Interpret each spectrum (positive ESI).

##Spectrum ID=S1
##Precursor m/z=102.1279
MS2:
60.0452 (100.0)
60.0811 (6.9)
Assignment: Tentative composition C6H16N+. Some main peaks are unassigned, so the spectrum may be mixed. Elutes at 5 s.

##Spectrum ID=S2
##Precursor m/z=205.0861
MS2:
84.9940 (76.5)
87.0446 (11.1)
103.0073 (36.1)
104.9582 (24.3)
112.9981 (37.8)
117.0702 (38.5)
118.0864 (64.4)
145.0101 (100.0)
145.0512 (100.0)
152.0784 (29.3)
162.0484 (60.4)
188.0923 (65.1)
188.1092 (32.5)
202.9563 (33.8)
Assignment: Small ions: 117.0702 C9H9+, 87.0446 C4H7O2+. Elutes at 5 s.

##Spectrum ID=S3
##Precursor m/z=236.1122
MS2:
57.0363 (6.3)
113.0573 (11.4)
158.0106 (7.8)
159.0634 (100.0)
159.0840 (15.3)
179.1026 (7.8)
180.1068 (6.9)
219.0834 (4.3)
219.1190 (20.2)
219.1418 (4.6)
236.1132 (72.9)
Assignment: Composition C9H18NO6+; not identified further. A better scan would help confirm this. Some main peaks are unassigned, so the spectrum may be mixed. Elutes at 6 s.

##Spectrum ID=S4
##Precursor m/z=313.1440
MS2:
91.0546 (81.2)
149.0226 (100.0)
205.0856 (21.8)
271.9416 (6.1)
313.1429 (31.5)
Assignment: [M+H]+ of C19H20O4; probably Benzyl butyl phthalate, CCCCOC(=O)c1ccccc1C(=O)OCc1ccccc1 or a near isomer. Elutes at 7 s.
Structure candidates for C19H20O4 [M+H]+, most likely first: Benzyl butyl phthalate, CCCCOC(=O)c1ccccc1C(=O)OCc1ccccc1 (0.45) | none of these (0.55)
Fragment ions: m/z 91.0546 C7H7+ | m/z 149.0226 C8H5O3+ | m/z 205.0856 C12H13O3+ | m/z 313.1429 C19H21O4+ precursor

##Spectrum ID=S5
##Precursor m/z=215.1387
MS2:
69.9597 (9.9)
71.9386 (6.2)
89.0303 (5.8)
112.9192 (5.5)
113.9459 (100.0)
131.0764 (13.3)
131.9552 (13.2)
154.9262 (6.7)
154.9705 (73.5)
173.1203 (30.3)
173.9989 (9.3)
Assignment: Tentative composition C10H19N2O3+. A better scan would help confirm this. Some main peaks are unassigned, so the spectrum may be mixed. Elutes at 8 s.

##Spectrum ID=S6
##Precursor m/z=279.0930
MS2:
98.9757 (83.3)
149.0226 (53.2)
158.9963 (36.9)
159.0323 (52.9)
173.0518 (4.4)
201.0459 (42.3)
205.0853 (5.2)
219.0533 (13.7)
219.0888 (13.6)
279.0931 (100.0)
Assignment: Composition C18H16OP+; not identified further. Some main peaks are unassigned, so the spectrum may be mixed. Elutes at 9 s.

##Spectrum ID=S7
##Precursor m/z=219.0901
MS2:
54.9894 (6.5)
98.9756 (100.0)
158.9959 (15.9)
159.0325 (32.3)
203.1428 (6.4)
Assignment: Likely metal adduct ion. Elutes at 14 s.

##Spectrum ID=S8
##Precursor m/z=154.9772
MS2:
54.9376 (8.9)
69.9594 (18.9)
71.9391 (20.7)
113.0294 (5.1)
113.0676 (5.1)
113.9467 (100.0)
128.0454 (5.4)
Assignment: Likely inorganic or metal-containing ion. Elutes at 15 s.

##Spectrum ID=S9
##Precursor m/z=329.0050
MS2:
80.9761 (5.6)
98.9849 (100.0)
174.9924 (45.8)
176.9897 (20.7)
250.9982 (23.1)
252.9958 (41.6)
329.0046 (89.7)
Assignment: Tentative composition C9H19Cl3O4P+. What was isolated is the M+2 isotope of that ion. Elutes at 16 s.

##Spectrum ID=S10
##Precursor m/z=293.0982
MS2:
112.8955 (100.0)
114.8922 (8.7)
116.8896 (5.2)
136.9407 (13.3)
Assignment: Likely inorganic or metal-containing ion. Elutes at 21 s.

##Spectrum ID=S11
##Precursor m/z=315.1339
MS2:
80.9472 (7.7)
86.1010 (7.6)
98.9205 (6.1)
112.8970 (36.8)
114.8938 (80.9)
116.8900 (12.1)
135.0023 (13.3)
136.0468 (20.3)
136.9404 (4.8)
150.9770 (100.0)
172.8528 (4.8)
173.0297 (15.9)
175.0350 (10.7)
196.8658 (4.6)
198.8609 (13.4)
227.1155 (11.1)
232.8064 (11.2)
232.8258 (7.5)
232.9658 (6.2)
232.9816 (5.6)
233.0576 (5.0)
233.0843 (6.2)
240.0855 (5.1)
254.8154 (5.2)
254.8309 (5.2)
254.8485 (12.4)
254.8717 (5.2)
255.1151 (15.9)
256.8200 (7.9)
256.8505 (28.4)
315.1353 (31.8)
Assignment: Composition C17H19N2O4+; not identified further. A better scan would help confirm this. Some main peaks are unassigned, so the spectrum may be mixed. Elutes at 21 s.

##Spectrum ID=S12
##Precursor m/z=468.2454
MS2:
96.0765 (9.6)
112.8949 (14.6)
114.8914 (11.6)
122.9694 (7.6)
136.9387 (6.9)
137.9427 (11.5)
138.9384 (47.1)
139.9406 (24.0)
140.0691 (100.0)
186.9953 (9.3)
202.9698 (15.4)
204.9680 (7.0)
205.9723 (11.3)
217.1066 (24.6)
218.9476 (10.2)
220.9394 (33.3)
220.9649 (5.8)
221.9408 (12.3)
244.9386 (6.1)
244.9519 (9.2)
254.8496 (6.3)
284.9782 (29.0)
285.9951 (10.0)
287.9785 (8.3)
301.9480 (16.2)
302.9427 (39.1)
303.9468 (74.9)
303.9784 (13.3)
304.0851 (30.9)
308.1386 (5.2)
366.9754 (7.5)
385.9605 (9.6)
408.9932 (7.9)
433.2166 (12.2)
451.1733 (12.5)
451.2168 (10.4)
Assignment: Composition C20H38NO11+; not identified further. A better scan would help confirm this. Elutes at 21 s.

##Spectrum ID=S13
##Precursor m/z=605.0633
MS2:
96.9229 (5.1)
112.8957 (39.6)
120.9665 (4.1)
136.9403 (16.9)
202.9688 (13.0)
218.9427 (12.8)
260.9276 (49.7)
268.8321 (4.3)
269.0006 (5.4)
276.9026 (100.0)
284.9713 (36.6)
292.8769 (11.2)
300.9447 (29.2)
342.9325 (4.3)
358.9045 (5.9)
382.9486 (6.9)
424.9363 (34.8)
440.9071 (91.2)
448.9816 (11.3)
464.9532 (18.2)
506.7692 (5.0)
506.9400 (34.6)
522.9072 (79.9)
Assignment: Likely inorganic or metal-containing ion. Elutes at 21 s.

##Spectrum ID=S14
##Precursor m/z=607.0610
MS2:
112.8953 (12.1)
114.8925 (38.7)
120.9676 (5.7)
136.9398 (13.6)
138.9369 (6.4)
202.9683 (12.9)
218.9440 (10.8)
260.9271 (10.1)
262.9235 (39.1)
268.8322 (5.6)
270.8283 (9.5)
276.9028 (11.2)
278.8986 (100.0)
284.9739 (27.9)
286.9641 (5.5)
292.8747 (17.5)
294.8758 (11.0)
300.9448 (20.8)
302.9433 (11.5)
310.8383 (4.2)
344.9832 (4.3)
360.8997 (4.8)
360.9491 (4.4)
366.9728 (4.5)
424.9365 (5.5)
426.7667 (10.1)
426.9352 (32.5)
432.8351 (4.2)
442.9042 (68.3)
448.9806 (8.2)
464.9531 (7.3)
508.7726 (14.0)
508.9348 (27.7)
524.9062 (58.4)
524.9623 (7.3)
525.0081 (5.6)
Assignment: Likely inorganic or metal-containing ion. Elutes at 21 s.

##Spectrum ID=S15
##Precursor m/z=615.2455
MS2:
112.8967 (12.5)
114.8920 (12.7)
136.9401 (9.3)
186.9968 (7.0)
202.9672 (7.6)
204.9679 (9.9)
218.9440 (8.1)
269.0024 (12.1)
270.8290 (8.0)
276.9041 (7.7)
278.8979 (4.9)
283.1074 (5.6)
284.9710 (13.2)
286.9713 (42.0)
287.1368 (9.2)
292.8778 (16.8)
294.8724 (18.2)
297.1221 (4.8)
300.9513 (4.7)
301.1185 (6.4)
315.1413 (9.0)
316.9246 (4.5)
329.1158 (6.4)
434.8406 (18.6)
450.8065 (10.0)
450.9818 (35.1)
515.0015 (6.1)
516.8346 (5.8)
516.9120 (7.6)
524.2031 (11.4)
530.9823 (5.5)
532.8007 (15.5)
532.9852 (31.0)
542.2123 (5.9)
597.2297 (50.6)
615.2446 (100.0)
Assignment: Tentative composition C33H35N4O8+. A better scan would help confirm this. Elutes at 22 s.

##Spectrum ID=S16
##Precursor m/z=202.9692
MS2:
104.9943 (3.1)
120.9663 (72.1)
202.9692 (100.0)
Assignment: Probably not a sample metabolite as such: salt cluster ion, C2H6O6PNa2+. A better scan would help confirm this. Elutes at 23 s.

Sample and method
Organism: Homo sapiens
Sample metadata: material: plasma
Data set: Metabolomics Workbench ST000708 - GNPS - Metabolic effects of weight reduction of very low energy diet vs dietary counseling
